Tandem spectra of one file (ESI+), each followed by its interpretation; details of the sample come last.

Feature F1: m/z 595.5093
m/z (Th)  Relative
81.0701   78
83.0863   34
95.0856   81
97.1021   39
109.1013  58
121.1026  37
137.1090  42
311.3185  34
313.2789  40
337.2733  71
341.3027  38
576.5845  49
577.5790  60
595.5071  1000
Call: Low-mass fragments fit 109.1013 C8H13+, 97.1021 C7H13+, 95.0856 C7H11+, 83.0863 C6H11+, 81.0701 C6H9+. Formula: undetermined. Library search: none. It comes off at 9.7 min.

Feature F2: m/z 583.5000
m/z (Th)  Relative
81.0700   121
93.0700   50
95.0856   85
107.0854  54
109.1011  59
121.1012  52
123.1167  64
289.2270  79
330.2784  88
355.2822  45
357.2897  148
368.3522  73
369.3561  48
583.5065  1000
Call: Low-mass fragments fit 123.1167 C9H15+, 121.1012 C9H13+, 109.1011 C8H13+, 107.0854 C8H11+, 95.0856 C7H11+, 93.0700 C7H9+, 81.0700 C6H9+. Formula: undetermined. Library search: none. It comes off at 9.7 min.

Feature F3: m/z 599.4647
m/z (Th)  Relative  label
81.0701   94        C6H9+
83.0863   44        C6H11+
95.0856   139       C7H11+
97.1021   49        C7H13+
107.0865  47        C8H11+
109.1025  79
119.0868  43
121.1012  75        C9H13+
123.1173  26        C9H15+
135.1186  64
147.1181  24
149.1342  43
313.2730  122       C19H37O3+
599.4631  1000      C36H64NaO5+ (precursor)
Call: Best ion formula, uncertain: C36H64NaO5+. It comes off at 9.7 min.

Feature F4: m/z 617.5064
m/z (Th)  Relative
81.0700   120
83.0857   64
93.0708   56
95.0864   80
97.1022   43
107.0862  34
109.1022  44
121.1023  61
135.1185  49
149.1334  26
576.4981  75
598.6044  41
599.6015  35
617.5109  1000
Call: Low-mass fragments fit 149.1334 C11H17+, 121.1023 C9H13+, 109.1022 C8H13+, 107.0862 C8H11+, 97.1022 C7H13+, 95.0864 C7H11+, 93.0708 C7H9+, 83.0857 C6H11+, 81.0700 C6H9+. Formula: undetermined. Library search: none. It comes off at 9.7 min.

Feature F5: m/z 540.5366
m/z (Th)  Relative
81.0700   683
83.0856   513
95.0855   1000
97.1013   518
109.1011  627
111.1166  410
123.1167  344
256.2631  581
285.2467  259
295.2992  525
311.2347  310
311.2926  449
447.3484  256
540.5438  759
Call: Formula candidates: C34H70NO3+, score 0.73. The first would be C34H69NO3 as [M+H]+. Assuming C34H70NO3+: fragments: 311.2926 C20H39O2+, 295.2992 C20H39O+, 256.2631 C16H34NO+, 123.1167 C9H15+, 111.1166 C8H15+, 109.1011 C8H13+, 97.1013 C7H13+, 95.0855 C7H11+, 83.0856 C6H11+, 81.0700 C6H9+. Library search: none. It comes off at 9.7 min.

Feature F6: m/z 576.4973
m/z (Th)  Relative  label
81.0700   111       C6H9+
83.0856   86        C6H11+
85.1020   43        C6H13+
93.0700   47        C7H9+
95.0855   141       C7H11+
97.1012   58        C7H13+
107.0854  48        C8H11+
109.1013  75        C8H13+
121.1013  55        C9H13+
135.1185  51
278.2891  32
535.4317  122
536.4348  50
576.4973  1000      C36H66NO4+ (precursor)
Call: Best ion formula, uncertain: C36H66NO4+. Another ion of the same compound would help confirm this. Estimated probability 0.61. It comes off at 9.7 min.

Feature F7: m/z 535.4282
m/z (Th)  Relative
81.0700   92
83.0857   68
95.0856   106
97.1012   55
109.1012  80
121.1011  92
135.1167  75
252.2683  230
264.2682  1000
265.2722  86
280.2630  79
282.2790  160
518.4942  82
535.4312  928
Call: Low-mass fragments fit 135.1167 C10H15+, 121.1011 C9H13+, 109.1012 C8H13+, 97.1012 C7H13+, 95.0856 C7H11+, 83.0857 C6H11+, 81.0700 C6H9+. Formula: undetermined. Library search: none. It comes off at 9.7 min.

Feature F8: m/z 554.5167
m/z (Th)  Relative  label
81.0700   44        C6H9+
95.0856   63        C7H11+
252.2683  222       C17H34N+
264.2683  1000      C18H34N+
265.2720  220
282.2786  122       C18H36NO+
285.2415  77        C17H33O3+
297.3337  62
506.4932  57        C33H64NO2+ loss of CH4O2
518.4927  107       C34H64NO2+ loss of 2 H2O
519.4970  53
521.4562  104
536.5045  53        C34H66NO3+ loss of H2O
538.5196  89
Call: Tentatively the lipid Cer 34:1;O3 (C34H67NO4, [M+H]+). Estimated probability 0.69. It comes off at 9.7 min.

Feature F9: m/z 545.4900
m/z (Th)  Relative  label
81.0701   48        C6H9+
83.0864   20        C6H11+
91.0548   7         C7H7+
93.0708   20        C7H9+
95.0855   42        C7H11+
97.1021   19        C7H13+
107.0864  17        C8H11+
109.1010  26        C8H13+
121.1009  33        C9H13+
123.1181  17
135.1183  18
149.1344  20
163.1501  7
545.4907  1000      C36H65O3+ (precursor)
Call: Tentatively the lipid FA 36:3;O2 (C36H66O4, [M+H-H2O]+). Estimated probability 0.67. It comes off at 9.8 min.

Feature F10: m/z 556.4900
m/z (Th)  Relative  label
81.0701   199       C6H9+
83.0857   135       C6H11+
95.0857   228       C7H11+
97.1014   118       C7H13+
109.1012  143       C8H13+
264.2683  118       C18H34N+
285.2421  1000      C17H33O3+
286.2453  238
299.2577  249       C18H35O3+
311.2584  423       C19H35O3+
312.2623  108
521.4564  452       C33H61O4+ loss of H2O + NH3
522.4606  216
538.5186  109
Call: Ion C33H66NO5+, likely [M+NH4]+ of C33H62O5; structure open. Class: Glycerolipids. Estimated probability 0.95. It comes off at 9.8 min.

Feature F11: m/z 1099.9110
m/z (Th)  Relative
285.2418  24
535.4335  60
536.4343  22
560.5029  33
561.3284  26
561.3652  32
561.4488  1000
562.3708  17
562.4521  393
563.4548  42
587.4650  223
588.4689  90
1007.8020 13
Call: Ion formula C66H124NaO10+; adduct and structure open. Another ion of the same compound would help confirm this. Much of the strong signal is not assigned to this ion. It comes off at 9.8 min.

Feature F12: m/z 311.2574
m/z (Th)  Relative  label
81.0700   353       C6H9+
83.0856   432       C6H11+
85.1014   177       C6H13+
93.0699   140       C7H9+
95.0856   382       C7H11+
97.1012   300       C7H13+
107.0856  142       C8H11+
109.1013  197       C8H13+
111.0805  136       C7H11O+
121.1012  328       C9H13+
135.0440  549
135.1169  241       C10H15+
161.0962  430       C11H13O+
311.2575  1000      C19H35O3+ (precursor)
Call: Ion formula C19H35O3+; adduct and structure open. Possibly formed in the source. Estimated probability 0.98. It comes off at 9.9 min.

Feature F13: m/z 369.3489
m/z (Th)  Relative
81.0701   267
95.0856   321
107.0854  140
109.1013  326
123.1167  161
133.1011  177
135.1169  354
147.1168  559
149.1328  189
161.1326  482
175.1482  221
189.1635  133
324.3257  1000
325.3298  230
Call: Precursor loses CH3NO to 324.3257. Low-mass fragments fit 161.1326 C12H17+, 149.1328 C11H17+, 147.1168 C11H15+, 135.1169 C10H15+, 133.1011 C10H13+, 123.1167 C9H15+, 109.1013 C8H13+, 107.0854 C8H11+, 95.0856 C7H11+, 81.0701 C6H9+. Formula candidates: C22H45N2O2+, score 0.20. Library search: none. It comes off at 9.9 min.

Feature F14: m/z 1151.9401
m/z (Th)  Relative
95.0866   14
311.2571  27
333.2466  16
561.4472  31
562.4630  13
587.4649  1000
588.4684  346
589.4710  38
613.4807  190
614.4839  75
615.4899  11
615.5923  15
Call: Ion formula C70H128NaO10+; adduct and structure open. Another ion of the same compound would help confirm this. Much of the strong signal is not assigned to this ion. It comes off at 10.0 min.

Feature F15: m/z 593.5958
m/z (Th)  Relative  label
81.0701   34
83.0857   30
91.0575   35
95.0855   46        C7H11+
109.1013  28
282.2786  71        C18H36NO+
285.0099  24
309.3258  340       C20H41N2+
310.3089  1000      C20H40NO+
311.3128  254
327.3367  222       C20H43N2O+
328.3399  67
355.0709  32
576.5729  56        C38H74NO2+ loss of NH3
Call: [M+H]+ of C38H76N2O2; probably CCCCCCCCCCCCCCCCCC(=O)NCCNC(=O)CCCCCCCCCCCCCCCCC or a near isomer. Class: Fatty Acyls. Estimated probability 0.73. It comes off at 10.0 min.
Chance of each structure for C38H76N2O2 [M+H]+: 0.73 CCCCCCCCCCCCCCCCCC(=O)NCCNC(=O)CCCCCCCCCCCCCCCCC; 0.27 other

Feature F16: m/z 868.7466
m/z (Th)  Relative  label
83.0857   137       C6H11+
85.1013   1000      C6H13+
97.1014   243       C7H13+
99.1179   195       C7H15+
101.0971  96        C6H13O+
111.1171  154       C8H15+
113.1325  122       C8H17+
117.0911  566       C6H13O2+
127.1496  93
175.1333  118       C9H19O3+
253.2934  150
311.3305  223       C21H43O+
369.3722  281       C24H49O2+
447.3460  229       C28H47O4+
Call: Ion C48H102NO11+, likely [M+NH4]+ of C48H98O11; structure open. Estimated probability 0.71. It comes off at 10.0 min.
Chance of each structure for C48H98O11 [M+NH4]+: 0.18 CCCCCCCCCCCCCCCCCCOCC(C)OCC(C)OCC(C)OCC(C)OCC(C)OCC(C)OCC(C)OCC(C)OCC(C)OCC(C)O (in silico); 0.82 other

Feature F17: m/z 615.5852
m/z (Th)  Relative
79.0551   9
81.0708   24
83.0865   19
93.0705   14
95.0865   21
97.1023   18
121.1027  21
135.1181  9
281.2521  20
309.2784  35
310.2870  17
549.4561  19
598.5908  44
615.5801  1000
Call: Low-mass fragments fit 97.1023 C7H13+, 95.0865 C7H11+, 93.0705 C7H9+, 83.0865 C6H11+, 81.0708 C6H9+, 79.0551 C6H7+. Formula: undetermined. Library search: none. It comes off at 10.0 min.

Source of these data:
Listed for the study as a whole: Homo sapiens, Propionibacterium acnes
Instrument: Q Exactive
Study design: Hair follicle extracts were analysed to detect propimycin, a cyclic peptide potentially produced by Propionibacterium acnes in skin pores. Untargeted LC-MS was combined with targeted analysis. Samples include patient follicle extracts, colony samples, blanks and standards.
Preparation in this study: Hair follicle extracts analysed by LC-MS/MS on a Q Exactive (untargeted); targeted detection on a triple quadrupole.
Data set: hair follicles propimycin detection
Keywords: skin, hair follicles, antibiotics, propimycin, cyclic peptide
